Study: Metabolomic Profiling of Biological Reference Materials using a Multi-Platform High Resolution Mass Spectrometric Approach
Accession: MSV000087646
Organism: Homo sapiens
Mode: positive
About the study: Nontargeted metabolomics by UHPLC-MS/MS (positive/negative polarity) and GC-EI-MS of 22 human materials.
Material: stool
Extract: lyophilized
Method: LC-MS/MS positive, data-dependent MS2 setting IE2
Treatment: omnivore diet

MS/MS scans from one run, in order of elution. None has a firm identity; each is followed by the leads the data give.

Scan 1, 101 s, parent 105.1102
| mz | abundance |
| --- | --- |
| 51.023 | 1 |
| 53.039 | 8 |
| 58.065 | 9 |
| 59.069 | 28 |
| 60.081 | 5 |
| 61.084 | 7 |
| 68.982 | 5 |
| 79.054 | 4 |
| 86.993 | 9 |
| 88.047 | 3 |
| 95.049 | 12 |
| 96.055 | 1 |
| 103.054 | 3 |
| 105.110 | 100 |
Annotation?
Composition C5H14NO+; not identified further. The selected precursor is its M+1 isotope peak.

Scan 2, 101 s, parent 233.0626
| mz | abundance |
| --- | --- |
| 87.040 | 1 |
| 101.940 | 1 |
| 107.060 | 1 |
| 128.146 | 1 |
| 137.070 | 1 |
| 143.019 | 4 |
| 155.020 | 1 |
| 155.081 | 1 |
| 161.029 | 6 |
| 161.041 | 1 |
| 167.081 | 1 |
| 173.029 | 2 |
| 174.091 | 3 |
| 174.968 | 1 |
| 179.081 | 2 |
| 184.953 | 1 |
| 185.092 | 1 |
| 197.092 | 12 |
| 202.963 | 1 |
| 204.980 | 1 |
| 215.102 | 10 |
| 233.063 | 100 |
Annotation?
Tentative composition C7H14NaO7+. Another ion of the same compound would help confirm this.

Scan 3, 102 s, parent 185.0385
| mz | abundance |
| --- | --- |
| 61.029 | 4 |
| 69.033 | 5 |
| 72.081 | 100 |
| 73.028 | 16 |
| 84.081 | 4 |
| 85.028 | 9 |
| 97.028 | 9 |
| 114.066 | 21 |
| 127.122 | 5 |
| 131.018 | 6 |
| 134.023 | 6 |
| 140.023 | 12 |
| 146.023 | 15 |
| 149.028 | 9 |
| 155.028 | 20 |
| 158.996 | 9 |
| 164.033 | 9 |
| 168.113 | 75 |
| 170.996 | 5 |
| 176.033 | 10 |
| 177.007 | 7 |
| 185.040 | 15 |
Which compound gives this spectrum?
Precursor loses CH2O to 155.028. Fragments with one fitting formula: 97.028 C5H5O2+, 85.028 C4H5O2+, 73.028 C3H5O2+. Formula: undetermined. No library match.

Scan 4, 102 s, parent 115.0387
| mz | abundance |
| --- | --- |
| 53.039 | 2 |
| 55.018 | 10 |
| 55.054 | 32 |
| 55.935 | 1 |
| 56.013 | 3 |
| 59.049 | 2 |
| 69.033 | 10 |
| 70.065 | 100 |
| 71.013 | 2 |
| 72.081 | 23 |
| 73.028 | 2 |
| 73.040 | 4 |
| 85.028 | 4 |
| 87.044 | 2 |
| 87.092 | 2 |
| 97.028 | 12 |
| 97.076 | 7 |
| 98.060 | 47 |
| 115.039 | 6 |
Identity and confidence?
Precursor loses H2O to 97.028, C2H4O2 to 55.018. Fragments with one fitting formula: 97.028 C5H5O2+, 69.033 C4H5O+, 55.054 C4H7+, 55.018 C3H3O+. Formula: undetermined. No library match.

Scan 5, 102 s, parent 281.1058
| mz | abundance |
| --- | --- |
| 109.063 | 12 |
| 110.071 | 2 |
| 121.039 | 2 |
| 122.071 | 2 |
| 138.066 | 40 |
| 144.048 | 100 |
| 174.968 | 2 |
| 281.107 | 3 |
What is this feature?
Formula candidates: C12H17N4O2S+ (score 0.82, explains 94%). If right, neutral C12H16N4O2S, [M+H]+. Under C12H17N4O2S+: fragment formulas: 144.048 C6H10NOS+, 138.066 C6H8N3O+. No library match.

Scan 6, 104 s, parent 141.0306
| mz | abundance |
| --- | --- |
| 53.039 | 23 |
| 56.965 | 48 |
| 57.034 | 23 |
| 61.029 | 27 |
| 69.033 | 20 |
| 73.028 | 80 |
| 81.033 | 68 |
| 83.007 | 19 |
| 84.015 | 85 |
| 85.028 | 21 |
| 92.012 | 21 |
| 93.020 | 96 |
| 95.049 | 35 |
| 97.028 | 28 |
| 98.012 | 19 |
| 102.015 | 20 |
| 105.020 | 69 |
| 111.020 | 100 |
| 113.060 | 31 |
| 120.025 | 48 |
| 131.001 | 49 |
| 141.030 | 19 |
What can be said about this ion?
Precursor loses CH2O to 111.020. Fragments with one fitting formula: 97.028 C5H5O2+, 85.028 C4H5O2+, 73.028 C3H5O2+, 69.033 C4H5O+, 61.029 C2H5O2+, 57.034 C3H5O+, 53.039 C4H5+. Formula: undetermined. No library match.

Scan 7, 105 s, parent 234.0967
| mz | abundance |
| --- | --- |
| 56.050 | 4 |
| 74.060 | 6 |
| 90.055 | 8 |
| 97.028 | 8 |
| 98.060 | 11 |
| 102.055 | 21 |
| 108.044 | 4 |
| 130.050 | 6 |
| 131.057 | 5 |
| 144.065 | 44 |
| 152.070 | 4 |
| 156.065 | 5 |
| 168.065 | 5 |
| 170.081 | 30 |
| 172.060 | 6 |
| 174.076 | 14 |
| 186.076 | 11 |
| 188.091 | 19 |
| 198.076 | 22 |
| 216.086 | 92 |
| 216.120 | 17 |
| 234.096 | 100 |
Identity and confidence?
[M+H-H2O]+ of C9H17NO7; a weak lead is CC(NC(C=O)C(O)C(O)C(O)CO)C(=O)O or something close to it.
Fragment ions: 234.096 = C9H16NO6+ precursor | 216.086 = C9H14NO5+ loss of H2O | 198.076 = C9H12NO4+ loss of 2 H2O | 188.091 = C8H14NO4+ loss of CH2O2 | 186.076 = C8H12NO4+ loss of CH4O2 | 174.076 = C7H12NO4+ loss of C2H4O2 | 172.060 = C7H10NO4+ loss of C2H6O2 | 170.081 = C8H12NO3+ loss of CH2O2 + H2O | 168.065 = C8H10NO3+ loss of CH6O3 | 156.065 = C7H10NO3+ loss of C2H6O3 | 152.070 = C8H10NO2+ loss of CH6O4 | 144.065 = C6H10NO3+ loss of C3H6O3 | 130.050 = C5H8NO3+ loss of C4H8O3 | 108.044 = C6H6NO+ loss of C3H10O5 | 102.055 = C4H8NO2+ loss of C5H8O4 | 98.060 = C5H8NO+ loss of C4H8O5 | 97.028 = C5H5O2+ loss of C4H11NO4 | 90.055 = C3H8NO2+ loss of C6H8O4 | 74.060 = C3H8NO+ loss of C6H8O5 | 56.050 = C3H6N+ loss of C6H10O6
Ranked candidates for C9H17NO7 [M+H-H2O]+: 0.35 CC(NC(C=O)C(O)C(O)C(O)CO)C(=O)O | 0.65 not listed

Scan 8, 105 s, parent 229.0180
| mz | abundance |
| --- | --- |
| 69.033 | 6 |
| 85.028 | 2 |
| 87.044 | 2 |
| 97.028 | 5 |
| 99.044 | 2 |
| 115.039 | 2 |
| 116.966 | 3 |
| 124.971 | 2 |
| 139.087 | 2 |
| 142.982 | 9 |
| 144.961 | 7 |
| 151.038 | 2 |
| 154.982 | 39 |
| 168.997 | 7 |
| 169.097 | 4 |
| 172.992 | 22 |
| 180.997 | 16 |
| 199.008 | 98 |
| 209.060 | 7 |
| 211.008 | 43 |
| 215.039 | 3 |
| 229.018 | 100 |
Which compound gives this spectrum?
Precursor loses H2O to 211.008, CH2O to 199.008. Fragments with one fitting formula: 97.028 C5H5O2+, 69.033 C4H5O+. Formula: undetermined. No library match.

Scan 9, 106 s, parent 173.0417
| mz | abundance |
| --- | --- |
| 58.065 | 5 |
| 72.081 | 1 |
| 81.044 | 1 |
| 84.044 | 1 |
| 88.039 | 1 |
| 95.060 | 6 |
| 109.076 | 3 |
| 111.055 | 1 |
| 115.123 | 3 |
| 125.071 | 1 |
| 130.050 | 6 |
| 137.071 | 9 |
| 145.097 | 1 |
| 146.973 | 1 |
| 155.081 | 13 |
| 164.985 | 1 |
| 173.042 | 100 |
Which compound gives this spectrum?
Tentative composition C5H10NaO5+. Another ion of the same compound would help confirm this.

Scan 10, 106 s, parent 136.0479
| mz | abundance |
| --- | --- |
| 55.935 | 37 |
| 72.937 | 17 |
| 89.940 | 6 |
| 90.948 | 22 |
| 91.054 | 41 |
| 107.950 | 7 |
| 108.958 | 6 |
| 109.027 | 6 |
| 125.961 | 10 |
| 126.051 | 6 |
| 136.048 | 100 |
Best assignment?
Reads as inorganic or metal-containing ion.

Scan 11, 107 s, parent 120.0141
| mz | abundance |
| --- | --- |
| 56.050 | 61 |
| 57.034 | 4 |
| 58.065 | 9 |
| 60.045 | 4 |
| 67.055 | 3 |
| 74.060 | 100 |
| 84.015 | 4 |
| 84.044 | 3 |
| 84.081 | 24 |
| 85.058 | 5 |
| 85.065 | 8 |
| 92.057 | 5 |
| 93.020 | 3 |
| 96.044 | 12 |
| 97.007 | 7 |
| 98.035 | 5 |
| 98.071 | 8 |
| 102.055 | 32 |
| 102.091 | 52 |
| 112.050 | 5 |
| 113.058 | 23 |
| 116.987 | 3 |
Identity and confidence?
Formula: undetermined. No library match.

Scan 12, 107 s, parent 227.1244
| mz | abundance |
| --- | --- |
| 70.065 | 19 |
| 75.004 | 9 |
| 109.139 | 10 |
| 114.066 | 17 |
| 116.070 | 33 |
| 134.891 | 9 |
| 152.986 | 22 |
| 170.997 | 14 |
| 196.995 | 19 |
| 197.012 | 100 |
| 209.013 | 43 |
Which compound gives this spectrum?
Tentative composition C8H15N6O2+. This scan alone may not settle the call.

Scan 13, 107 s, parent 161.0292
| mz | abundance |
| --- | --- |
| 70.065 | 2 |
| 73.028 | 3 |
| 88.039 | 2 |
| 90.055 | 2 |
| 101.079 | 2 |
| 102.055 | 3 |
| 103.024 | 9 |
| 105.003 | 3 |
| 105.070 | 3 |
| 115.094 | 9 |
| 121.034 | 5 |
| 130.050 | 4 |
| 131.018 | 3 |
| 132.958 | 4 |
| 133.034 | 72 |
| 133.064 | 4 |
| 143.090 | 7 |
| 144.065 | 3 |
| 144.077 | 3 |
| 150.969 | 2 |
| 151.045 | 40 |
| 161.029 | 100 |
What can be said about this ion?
Likely magnesium adduct ion: MgC4H9O5+. This scan alone may not settle the call.

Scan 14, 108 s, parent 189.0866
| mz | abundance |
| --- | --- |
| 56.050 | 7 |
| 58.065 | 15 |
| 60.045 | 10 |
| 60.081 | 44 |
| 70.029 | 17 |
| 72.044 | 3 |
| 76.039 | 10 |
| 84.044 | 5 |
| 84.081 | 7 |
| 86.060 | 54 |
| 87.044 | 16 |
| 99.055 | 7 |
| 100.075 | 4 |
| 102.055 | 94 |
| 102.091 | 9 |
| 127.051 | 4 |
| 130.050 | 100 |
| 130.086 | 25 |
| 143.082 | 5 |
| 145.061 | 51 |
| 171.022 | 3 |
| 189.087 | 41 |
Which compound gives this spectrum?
Likely formula C7H12N2O4 ([M+H]+, ion C7H13N2O4+). Likely class: Carboxylic acids and derivatives.
Fragment ions: 189.087 = C7H13N2O4+ precursor | 145.061 = C5H9N2O3+ loss of C2H4O | 143.082 = C6H11N2O2+ loss of CH2O2 | 130.086 = C6H12NO2+ loss of CHNO2 | 130.050 = C5H8NO3+ loss of C2H5NO | 102.091 = C5H12NO+ loss of C2HNO3 | 102.055 = C4H8NO2+ loss of C3H5NO2 | 99.055 = C4H7N2O+ loss of C3H6O3 | 87.044 = C4H7O2+ loss of C3H6N2O2 | 86.060 = C4H8NO+ loss of C3H5NO3 | 84.081 = C5H10N+ loss of C2H3NO4 | 84.044 = C4H6NO+ loss of C3H7NO3 | 76.039 = C2H6NO2+ loss of C5H7NO2 | 70.029 = C3H4NO+ loss of C4H9NO3 | 60.081 = C3H10N+ loss of C4H3NO4 | 60.045 = C2H6NO+ loss of C5H7NO3 | 58.065 = C3H8N+ loss of C4H5NO4 | 56.050 = C3H6N+ loss of C4H7NO4

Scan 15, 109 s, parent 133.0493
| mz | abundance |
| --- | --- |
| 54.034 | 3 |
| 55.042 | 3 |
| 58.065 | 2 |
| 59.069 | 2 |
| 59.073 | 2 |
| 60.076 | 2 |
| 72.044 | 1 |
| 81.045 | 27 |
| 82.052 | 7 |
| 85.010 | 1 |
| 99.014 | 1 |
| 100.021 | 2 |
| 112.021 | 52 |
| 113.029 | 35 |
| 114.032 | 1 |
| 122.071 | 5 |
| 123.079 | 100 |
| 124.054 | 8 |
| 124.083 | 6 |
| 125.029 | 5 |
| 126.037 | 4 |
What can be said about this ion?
Tentative composition C5H9O4+. Some main peaks are unassigned, so the spectrum may be mixed.
